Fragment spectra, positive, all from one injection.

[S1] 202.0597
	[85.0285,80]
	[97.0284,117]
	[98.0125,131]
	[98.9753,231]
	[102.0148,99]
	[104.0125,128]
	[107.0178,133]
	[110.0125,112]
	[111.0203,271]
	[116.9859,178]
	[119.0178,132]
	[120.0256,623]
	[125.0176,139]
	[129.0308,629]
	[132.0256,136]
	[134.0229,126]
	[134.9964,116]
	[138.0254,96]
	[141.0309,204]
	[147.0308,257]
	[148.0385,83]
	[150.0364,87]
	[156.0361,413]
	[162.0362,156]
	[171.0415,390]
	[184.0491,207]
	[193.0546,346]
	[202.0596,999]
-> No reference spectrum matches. Formula: undetermined. Neutral losses: H2O to 184.0491. Fragments with one fitting formula: 97.0284 C5H5O2+, 85.0285 C4H5O2+. RT = 82 s

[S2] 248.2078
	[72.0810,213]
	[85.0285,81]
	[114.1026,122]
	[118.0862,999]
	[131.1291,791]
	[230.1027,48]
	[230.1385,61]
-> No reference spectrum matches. Ranked ion formulas (unconfirmed): C10H26N5O2+ 0.22. Fragments with one fitting formula: 131.1291 C5H15N4+, 114.1026 C5H12N3+. RT = 83 s

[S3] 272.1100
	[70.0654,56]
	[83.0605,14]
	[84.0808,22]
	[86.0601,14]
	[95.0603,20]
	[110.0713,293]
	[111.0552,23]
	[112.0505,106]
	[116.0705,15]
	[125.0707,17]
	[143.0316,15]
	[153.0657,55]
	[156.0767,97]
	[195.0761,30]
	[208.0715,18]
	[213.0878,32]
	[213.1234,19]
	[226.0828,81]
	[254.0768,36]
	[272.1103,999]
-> Best ion formula, uncertain: C10H19NNaO6+. Another ion of the same compound would help confirm this. RT = 92 s

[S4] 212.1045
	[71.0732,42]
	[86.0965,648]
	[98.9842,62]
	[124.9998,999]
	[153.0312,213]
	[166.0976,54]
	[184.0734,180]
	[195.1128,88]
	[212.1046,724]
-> Likely 2-[ethoxy(hydroxy)phosphoryl]oxyethyl-trimethylazanium, CCOP(=O)(O)OCC[N+](C)(C)C (C7H19NO4P, [M]+). RT = 76 s.
Fragment ions: 86.0965 C5H12N+ | 98.9842 H4O4P+ | 124.9998 C2H6O4P+ loss of C5H13N | 153.0312 C4H10O4P+ from *CCOP(=O)(O)OCC | 184.0734 C5H15NO4P+ phosphocholine head group | 212.1046 C7H19NO4P+ precursor
Ranked candidates for C7H19NO4P [M]+: 2-[ethoxy(hydroxy)phosphoryl]oxyethyl-trimethylazanium, CCOP(=O)(O)OCC[N+](C)(C)C, p=0.77 | none of these, p=0.23

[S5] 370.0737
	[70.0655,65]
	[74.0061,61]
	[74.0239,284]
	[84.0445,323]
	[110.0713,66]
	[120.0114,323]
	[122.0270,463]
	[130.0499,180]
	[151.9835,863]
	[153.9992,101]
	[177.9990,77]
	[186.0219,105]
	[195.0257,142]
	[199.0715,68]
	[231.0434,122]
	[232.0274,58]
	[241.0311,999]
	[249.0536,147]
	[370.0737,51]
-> [M+H]+ of C11H19N3O7S2; best candidate, uncertain: NC(CCC(=O)NC(CSSCC(N)C(=O)O)C(=O)O)C(=O)O. Class: Carboxylic acids and derivatives. RT = 102 s.
Fragment ions: 70.0655 C4H8N+ | 74.0061 C2H4NS+ | 74.0239 C2H4NO2+ | 84.0445 C4H6NO+ | 110.0713 C5H8N3+ | 120.0114 C3H6NO2S+ | 122.0270 C3H8NO2S+ | 130.0499 C5H8NO3+ | 186.0219 C7H8NO3S+ | 199.0715 C8H11N2O4+ | 231.0434 C8H11N2O4S+ | 232.0274 C8H10NO5S+ | 241.0311 C6H13N2O4S2+ | 249.0536 C8H13N2O5S+ | 370.0737 C11H20N3O7S2+ precursor
Ranked candidates for C11H19N3O7S2 [M+H]+: NC(CCC(=O)NC(CSSCC(N)C(=O)O)C(=O)O)C(=O)O, p=0.61 | none of these, p=0.39

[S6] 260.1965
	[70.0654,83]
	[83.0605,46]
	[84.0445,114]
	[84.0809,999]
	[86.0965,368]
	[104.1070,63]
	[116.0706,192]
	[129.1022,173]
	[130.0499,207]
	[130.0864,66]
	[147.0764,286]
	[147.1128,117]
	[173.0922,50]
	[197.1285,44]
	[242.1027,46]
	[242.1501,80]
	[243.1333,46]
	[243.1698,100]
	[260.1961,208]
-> [M+H]+ of C12H25N3O3; probably H-Lys-Leu-OH, CC(C)CC(NC(=O)C(N)CCCCN)C(=O)O or a near isomer. Class: Carboxylic acids and derivatives. RT = 77 s.
Fragment ions: 70.0654 C4H8N+ | 83.0605 C4H7N2+ | 84.0445 C4H6NO+ | 84.0809 C5H10N+ | 86.0965 C5H12N+ | 104.1070 C5H14NO+ | 116.0706 C5H10NO2+ | 129.1022 C6H13N2O+ | 130.0499 C5H8NO3+ | 130.0864 C6H12NO2+ | 147.0764 C5H11N2O3+ | 147.1128 C6H15N2O2+ | 173.0922 C7H13N2O3+ loss of C5H13N | 197.1285 C10H17N2O2+ loss of C2H9NO | 243.1698 C12H23N2O3+ loss of NH3 | 260.1961 C12H26N3O3+ precursor
Ranked candidates for C12H25N3O3 [M+H]+: Lysyl-Isoleucine, CCC(C)C(NC(=O)C(N)CCCCN)C(=O)O, p=0.09 | isoleucyl-lysine, CCC(C)C(N)C(=O)NC(CCCCN)C(=O)O, p=0.05 | H-Lys-Leu-OH, CC(C)CC(NC(=O)C(N)CCCCN)C(=O)O, p=0.05 | 6-amino-2-(2-aminohexanoylamino)hexanoic acid, CCCCC(N)C(=O)NC(CCCCN)C(=O)O, p=0.03 | none of these, p=0.78

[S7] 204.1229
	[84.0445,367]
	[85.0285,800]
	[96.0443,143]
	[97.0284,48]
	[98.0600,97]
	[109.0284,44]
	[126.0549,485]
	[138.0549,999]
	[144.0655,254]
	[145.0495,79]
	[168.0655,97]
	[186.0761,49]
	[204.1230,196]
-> [M]+ of C9H18NO4; a weak lead is Acetylcarnitine, CC(=O)OC(CC(=O)O)C[N+](C)(C)C or something close to it. RT = 90 s.
Fragment ions: 84.0445 C4H6NO+ | 85.0285 C4H5O2+ | 96.0443 C5H6NO+ | 97.0284 C5H5O2+ | 98.0600 C5H8NO+ | 109.0284 C6H5O2+ loss of C3H13NO2 | 126.0549 C6H8NO2+ loss of C3H10O2 | 138.0549 C7H8NO2+ loss of C2H10O2 | 144.0655 C6H10NO3+ loss of C3H8O | 145.0495 C6H9O4+ loss of C3H9N | 204.1230 C9H18NO4+ precursor
Ranked candidates for C9H18NO4 [M+H]+: Acetylcarnitine, CC(=O)OC(CC(=O)O)C[N+](C)(C)C, p=0.30 | none of these, p=0.70

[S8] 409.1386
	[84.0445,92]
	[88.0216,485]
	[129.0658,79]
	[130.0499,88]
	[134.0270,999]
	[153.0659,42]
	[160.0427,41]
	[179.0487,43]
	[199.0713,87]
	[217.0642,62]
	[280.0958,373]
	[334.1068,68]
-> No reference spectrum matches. Ranked ion formulas (unconfirmed): C20H23F2N2O3S+ 0.80; C14H25N4O8S+ 0.20. The first would be C20H22F2N2O3S as [M+H]+. Assuming C20H23F2N2O3S+: main product ions: 334.1068 C18H18F2NOS+, 199.0713 C6H13F2N2OS+, 160.0427 C6H10NO2S+, 153.0659 C7H9N2O2+, 134.0270 C4H8NO2S+, 130.0499 C5H8NO3+, 129.0658 C5H9N2O2+, 88.0216 C3H6NS+, 84.0445 C4H6NO+. Neutral losses: C5H7NO3 to 280.0958. RT = 88 s

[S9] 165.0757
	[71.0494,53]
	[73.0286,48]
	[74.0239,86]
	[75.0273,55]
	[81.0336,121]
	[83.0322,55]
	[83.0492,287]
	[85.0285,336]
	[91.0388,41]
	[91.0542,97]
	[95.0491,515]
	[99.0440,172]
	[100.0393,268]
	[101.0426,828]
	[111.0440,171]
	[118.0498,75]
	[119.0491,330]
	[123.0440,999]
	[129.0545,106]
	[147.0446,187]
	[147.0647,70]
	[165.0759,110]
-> The ion is C6H13O5+. Much of the strong signal is not assigned to this ion. RT = 91 s

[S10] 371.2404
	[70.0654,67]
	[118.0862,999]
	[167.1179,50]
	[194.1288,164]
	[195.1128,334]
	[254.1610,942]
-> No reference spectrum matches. Ranked ion formulas (unconfirmed): C16H31N6O4+ 0.33. Fragments with one fitting formula: 167.1179 C9H15N2O+, 118.0862 C5H12NO2+, 70.0654 C4H8N+. RT = 78 s

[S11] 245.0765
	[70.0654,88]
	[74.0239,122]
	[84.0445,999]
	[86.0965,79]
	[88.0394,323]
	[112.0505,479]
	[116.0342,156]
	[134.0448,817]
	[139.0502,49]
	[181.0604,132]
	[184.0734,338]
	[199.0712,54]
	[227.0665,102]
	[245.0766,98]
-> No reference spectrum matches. Formula: undetermined. Neutral losses: H2O to 227.0665, CH2O2 + H2O to 181.0604, C5H7NO3 to 116.0342. Fragments with one fitting formula: 116.0342 C4H6NO3+, 112.0505 C4H6N3O+, 88.0394 C3H6NO2+, 86.0965 C5H12N+, 84.0445 C4H6NO+, 74.0239 C2H4NO2+, 70.0654 C4H8N+. Possible markers: 84.0445 (glutamate or glutamine fragment). RT = 85 s

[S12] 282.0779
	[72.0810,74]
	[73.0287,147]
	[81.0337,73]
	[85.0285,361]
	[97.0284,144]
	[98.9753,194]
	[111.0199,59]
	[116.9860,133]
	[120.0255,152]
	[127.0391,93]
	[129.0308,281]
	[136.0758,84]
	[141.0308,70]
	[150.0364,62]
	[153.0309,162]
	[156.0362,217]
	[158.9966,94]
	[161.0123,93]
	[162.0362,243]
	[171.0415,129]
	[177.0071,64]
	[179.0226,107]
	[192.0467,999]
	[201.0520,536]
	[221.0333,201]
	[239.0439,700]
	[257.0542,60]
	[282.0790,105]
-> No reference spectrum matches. Formula: undetermined. Neutral losses: C6H10O5 to 120.0255. Fragments with one fitting formula: 136.0758 C8H10NO+, 127.0391 C6H7O3+, 97.0284 C5H5O2+, 85.0285 C4H5O2+, 81.0337 C5H5O+, 73.0287 C3H5O2+, 72.0810 C4H10N+. RT = 79 s

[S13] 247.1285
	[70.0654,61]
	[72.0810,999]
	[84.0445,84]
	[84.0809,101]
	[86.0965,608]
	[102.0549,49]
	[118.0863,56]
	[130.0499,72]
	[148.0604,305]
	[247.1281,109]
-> [M+H]+ of C10H18N2O5; a weak lead is Val-Glu, CC(C)C(N)C(=O)NC(CCC(=O)O)C(=O)O or something close to it. Class: Carboxylic acids and derivatives. RT = 74 s.
Fragment ions: 70.0654 C4H8N+ | 72.0810 C4H10N+ | 84.0445 C4H6NO+ | 84.0809 C5H10N+ | 86.0965 C5H12N+ | 102.0549 C4H8NO2+ | 118.0863 C5H12NO2+ | 130.0499 C5H8NO3+ | 148.0604 C5H10NO4+ loss of C5H9NO | 247.1281 C10H19N2O5+ precursor
Ranked candidates for C10H18N2O5 [M+H]+: Val-Glu, CC(C)C(N)C(=O)NC(CCC(=O)O)C(=O)O, p=0.63 | none of these, p=0.37

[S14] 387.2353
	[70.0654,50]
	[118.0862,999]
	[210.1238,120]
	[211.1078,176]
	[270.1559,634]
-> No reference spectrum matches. Formula: undetermined. Fragments with one fitting formula: 118.0862 C5H12NO2+, 70.0654 C4H8N+. RT = 80 s

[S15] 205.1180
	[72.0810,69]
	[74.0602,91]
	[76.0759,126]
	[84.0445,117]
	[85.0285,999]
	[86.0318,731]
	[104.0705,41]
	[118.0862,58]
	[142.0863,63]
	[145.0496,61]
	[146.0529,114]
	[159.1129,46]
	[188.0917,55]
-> Best ion formula, uncertain: C8H17N2O4+. RT = 74 s.
Fragment ions: 72.0810 C4H10N+ | 74.0602 C3H8NO+ | 76.0759 C3H10NO+ | 84.0445 C4H6NO+ | 85.0285 C4H5O2+ | 104.0705 C4H10NO2+ | 118.0862 C5H12NO2+ loss of C3H5NO2 | 142.0863 C7H12NO2+ loss of CH5NO2 | 145.0496 C6H9O4+ loss of C2H8N2 | 159.1129 C7H15N2O2+ loss of CH2O2 | 188.0917 C8H14NO4+ loss of NH3

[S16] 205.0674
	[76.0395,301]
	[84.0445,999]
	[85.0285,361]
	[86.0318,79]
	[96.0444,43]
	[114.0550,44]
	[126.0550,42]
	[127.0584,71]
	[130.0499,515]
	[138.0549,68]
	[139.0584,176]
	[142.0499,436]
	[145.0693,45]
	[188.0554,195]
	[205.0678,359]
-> Best ion formula, uncertain: C6H14NaO6+. A better scan would help confirm this. Much of the strong signal is not assigned to this ion. RT = 89 s

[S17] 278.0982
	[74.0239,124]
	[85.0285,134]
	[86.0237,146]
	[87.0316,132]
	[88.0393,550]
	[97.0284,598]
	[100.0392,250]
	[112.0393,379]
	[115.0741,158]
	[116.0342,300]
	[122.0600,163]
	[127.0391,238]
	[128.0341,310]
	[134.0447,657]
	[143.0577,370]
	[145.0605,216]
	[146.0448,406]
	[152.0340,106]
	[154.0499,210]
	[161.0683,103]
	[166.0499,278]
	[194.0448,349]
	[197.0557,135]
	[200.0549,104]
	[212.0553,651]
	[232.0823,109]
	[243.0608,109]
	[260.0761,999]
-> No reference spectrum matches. Formula: undetermined. Neutral losses: H2O + NH3 to 243.0608. Fragments with one fitting formula: 154.0499 C7H8NO3+, 145.0605 C5H9N2O3+, 128.0341 C5H6NO3+, 127.0391 C6H7O3+, 122.0600 C7H8NO+, 116.0342 C4H6NO3+, 112.0393 C5H6NO2+, 100.0392 C4H6NO2+, 97.0284 C5H5O2+, 88.0393 C3H6NO2+, 86.0237 C3H4NO2+, 85.0285 C4H5O2+, 74.0239 C2H4NO2+. RT = 99 s

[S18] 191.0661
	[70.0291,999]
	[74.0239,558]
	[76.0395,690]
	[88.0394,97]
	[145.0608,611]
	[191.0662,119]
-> [M+H]+ of C6H10N2O5; best candidate, uncertain: H-ASP(GLY-OH)-OH, NC(CC(=O)NCC(=O)O)C(=O)O. Class: Carboxylic acids and derivatives. RT = 89 s.
Fragment ions: 70.0291 C3H4NO+ | 74.0239 C2H4NO2+ | 76.0395 C2H6NO2+ | 88.0394 C3H6NO2+ | 145.0608 C5H9N2O3+ loss of CH2O2 | 191.0662 C6H11N2O5+ precursor
Ranked candidates for C6H10N2O5 [M+H]+: H-ASP(GLY-OH)-OH, NC(CC(=O)NCC(=O)O)C(=O)O, p=0.57 | NC(CC(=O)O)C(=O)NCC(=O)O, p=0.08 | none of these, p=0.35

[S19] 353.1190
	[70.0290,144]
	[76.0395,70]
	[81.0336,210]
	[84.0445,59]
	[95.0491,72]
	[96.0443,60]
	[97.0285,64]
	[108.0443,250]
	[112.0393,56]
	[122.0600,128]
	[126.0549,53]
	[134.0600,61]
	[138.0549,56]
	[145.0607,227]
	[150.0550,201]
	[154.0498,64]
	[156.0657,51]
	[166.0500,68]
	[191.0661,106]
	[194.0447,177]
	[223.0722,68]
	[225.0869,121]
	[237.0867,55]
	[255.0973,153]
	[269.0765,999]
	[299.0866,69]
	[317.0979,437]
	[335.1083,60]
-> Best ion formula, uncertain: C12H21N2O10+. RT = 97 s.
Fragment ions: 70.0290 C3H4NO+ | 76.0395 C2H6NO2+ | 81.0336 C5H5O+ | 84.0445 C4H6NO+ | 95.0491 C6H7O+ | 96.0443 C5H6NO+ | 97.0285 C5H5O2+ | 108.0443 C6H6NO+ | 112.0393 C5H6NO2+ | 122.0600 C7H8NO+ | 126.0549 C6H8NO2+ | 134.0600 C8H8NO+ | 138.0549 C7H8NO2+ | 145.0607 C5H9N2O3+ | 150.0550 C8H8NO2+ | 154.0498 C7H8NO3+ | 156.0657 C7H10NO3+ | 166.0500 C8H8NO3+ | 191.0661 C6H11N2O5+ | 194.0447 C9H8NO4+ | 223.0722 C10H11N2O4+ | 225.0869 C10H13N2O4+ | 237.0867 C11H13N2O4+ | 255.0973 C11H15N2O5+ loss of CH6O5 | 269.0765 C11H13N2O6+ loss of CH8O4 | 299.0866 C12H15N2O7+ loss of 3 H2O | 317.0979 C12H17N2O8+ loss of 2 H2O | 335.1083 C12H19N2O9+ loss of H2O
Ranked candidates for C12H20N2O10 [M+H]+: O=CNCC(=O)NC1C(O)CC(O)(C(=O)O)OC1C(O)C(O)CO (in silico), p=0.05 | CC(=O)NC1C(O)CC(O)(C(=O)NC(=O)O)OC1C(O)C(O)CO, p=0.04 | CC(=O)N(C(N)=O)C1C(O)CC(O)(C(=O)O)OC1C(O)C(O)CO, p=0.03 | none of these, p=0.88

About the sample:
Species: Penicillium
Mass spectrometer: Q Exactive
Study design: Untargeted LC-MS profiling of tomato (Solanum lycopersicum) tissues, seedlings, soil and endophytic fungi (Ampelomyces, Penicillium). The design compares plant parts and seedling stages.
Preparation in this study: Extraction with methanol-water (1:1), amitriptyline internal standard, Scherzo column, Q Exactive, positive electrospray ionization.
Sample: time: 1 month; material: fungal Mycelia; extract: methanol-water (1:1); method: Scherzo column, positive ESI, Q Exactive
Study: Tomato Endophyte Positive Mode
Tags: Tomato, Endophyte
